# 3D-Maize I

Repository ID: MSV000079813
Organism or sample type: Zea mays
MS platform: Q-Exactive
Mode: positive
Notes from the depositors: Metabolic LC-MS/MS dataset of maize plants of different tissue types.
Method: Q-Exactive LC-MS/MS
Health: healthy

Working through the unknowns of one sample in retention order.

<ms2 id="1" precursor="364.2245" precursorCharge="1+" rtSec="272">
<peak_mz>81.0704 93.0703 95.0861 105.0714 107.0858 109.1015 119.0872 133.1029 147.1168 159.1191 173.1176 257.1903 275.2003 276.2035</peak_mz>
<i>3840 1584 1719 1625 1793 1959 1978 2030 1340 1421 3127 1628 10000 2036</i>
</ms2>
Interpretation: Best ion formula, uncertain: C18H35ClNO4+. (p = 0.74).
Assigned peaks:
  m/z 173.1176 C9H17O3+
  m/z 147.1168 C11H15+
  m/z 109.1015 C8H13+
  m/z 107.0858 C8H11+
  m/z 95.0861 C7H11+
  m/z 93.0703 C7H9+
  m/z 81.0704 C6H9+

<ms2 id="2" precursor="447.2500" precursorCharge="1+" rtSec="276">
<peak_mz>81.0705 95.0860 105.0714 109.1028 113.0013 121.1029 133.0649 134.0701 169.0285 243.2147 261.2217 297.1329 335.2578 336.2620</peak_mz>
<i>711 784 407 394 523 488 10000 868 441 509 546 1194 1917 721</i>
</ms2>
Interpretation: Best ion formula, uncertain: C22H40O7P+. (p = 0.54).
Possible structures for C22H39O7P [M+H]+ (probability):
  CCC=CCC=CCC=CCCCCCCCC(=O)OCC(O)COP(=O)(O)OC (in silico) (17%)
  something else (83%)
Assigned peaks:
  m/z 335.2578 C21H35O3+
  m/z 261.2217 C18H29O+
  m/z 133.0649 C9H9O+
  m/z 95.0860 C7H11+
  m/z 81.0705 C6H9+

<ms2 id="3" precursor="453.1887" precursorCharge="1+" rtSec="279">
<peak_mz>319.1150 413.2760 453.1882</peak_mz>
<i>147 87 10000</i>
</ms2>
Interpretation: Best ion formula, uncertain: C24H30NaO7+. This scan alone may not settle the call. (p = 0.90).
Assigned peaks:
  m/z 453.1882 precursor
  m/z 319.1150 C15H20NaO6+

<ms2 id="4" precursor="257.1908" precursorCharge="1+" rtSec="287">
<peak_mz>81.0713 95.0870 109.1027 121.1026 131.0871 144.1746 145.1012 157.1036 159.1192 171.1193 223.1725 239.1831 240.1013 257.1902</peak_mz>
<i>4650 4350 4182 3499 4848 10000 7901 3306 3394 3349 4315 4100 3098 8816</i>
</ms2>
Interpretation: Best ion formula, uncertain: C18H25O+.

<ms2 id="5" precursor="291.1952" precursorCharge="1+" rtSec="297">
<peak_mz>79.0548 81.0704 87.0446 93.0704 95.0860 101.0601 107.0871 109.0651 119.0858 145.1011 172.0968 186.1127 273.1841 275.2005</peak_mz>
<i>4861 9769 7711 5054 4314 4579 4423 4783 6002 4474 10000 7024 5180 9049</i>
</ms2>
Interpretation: By mass alone: 145.1011 C11H13+, 119.0858 C9H11+, 109.0651 C7H9O+, 101.0601 C5H9O2+, 95.0860 C7H11+, 93.0704 C7H9+, 87.0446 C4H7O2+, 81.0704 C6H9+, 79.0548 C6H7+.

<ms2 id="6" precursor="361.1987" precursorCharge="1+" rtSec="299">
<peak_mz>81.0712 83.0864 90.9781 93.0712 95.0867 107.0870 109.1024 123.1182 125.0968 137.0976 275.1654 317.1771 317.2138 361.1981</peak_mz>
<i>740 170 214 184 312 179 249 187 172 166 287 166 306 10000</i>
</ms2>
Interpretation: Best ion formula, uncertain: C19H30NaO5+. This scan alone may not settle the call.

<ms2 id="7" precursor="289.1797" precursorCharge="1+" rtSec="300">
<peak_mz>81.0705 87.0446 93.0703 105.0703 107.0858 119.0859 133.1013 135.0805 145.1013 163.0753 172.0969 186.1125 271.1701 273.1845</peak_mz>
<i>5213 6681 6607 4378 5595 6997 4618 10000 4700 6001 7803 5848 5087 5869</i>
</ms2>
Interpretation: Neutral losses: H2O to 271.1701. By mass alone: 145.1013 C11H13+, 133.1013 C10H13+, 119.0859 C9H11+, 107.0858 C8H11+, 105.0703 C8H9+, 93.0703 C7H9+, 87.0446 C4H7O2+, 81.0705 C6H9+.

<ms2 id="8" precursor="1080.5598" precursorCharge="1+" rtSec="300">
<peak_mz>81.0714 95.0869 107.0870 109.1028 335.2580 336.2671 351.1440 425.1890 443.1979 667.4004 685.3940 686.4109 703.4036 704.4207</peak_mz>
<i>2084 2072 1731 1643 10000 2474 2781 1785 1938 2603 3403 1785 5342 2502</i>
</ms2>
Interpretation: Likely formula C51H82O23 ([M+NH4]+, ion C51H86NO23+). (p = 0.77).
Assigned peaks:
  m/z 703.4036 C39H59O11+
  m/z 686.4109 C35H60NO12+
  m/z 425.1890 C32H25O+
  m/z 351.1440 C18H23O7+
  m/z 336.2671 C21H36O3+•
  m/z 335.2580 C21H35O3+
